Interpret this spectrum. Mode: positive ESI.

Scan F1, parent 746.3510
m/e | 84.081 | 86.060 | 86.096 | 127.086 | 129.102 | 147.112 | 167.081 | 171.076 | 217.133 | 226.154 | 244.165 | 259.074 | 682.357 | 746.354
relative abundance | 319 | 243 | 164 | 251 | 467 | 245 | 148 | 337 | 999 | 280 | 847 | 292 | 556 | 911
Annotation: Ion C35H52N7O9S+, likely [M+H]+ of C35H51N7O9S; structure open. Likely class: Polypeptides. This scan alone may not settle the call. Retention time: 118 s.
Peak formulas, by exact mass: 746.354 = precursor | 244.165 = C11H22N3O3+ | 226.154 = C11H20N3O2+ | 217.133 = C13H17N2O+ | 171.076 = C7H11N2O3+ | 167.081 = C8H11N2O2+ | 147.112 = C6H15N2O2+ | 129.102 = C6H13N2O+ | 127.086 = C6H11N2O+ | 86.096 = C5H12N+ | 86.060 = C4H8NO+ | 84.081 = C5H10N+
Candidates for C35H51N7O9S [M+H]+, with the chance of each: CS(=O)CCC(NC(=O)C1CCC(=O)N1)C(=O)N1CCCC1C(=O)NC(Cc1ccccc1)C(=O)N1CCCC1C(=O)NC(CCCCN)C(=O)O (in silico), p=0.17 | other, p=0.83

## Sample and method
Species: Homo sapiens
MS platform: Q Exactive
Study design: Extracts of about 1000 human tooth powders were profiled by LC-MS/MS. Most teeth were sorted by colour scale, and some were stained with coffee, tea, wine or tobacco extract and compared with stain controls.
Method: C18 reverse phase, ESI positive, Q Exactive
Material: tooth powder
Extract: methanol-water (1:1)
Clinical group: no disease reported
Data set: phase2 1000 teeth
Tags: Teeth, Stains
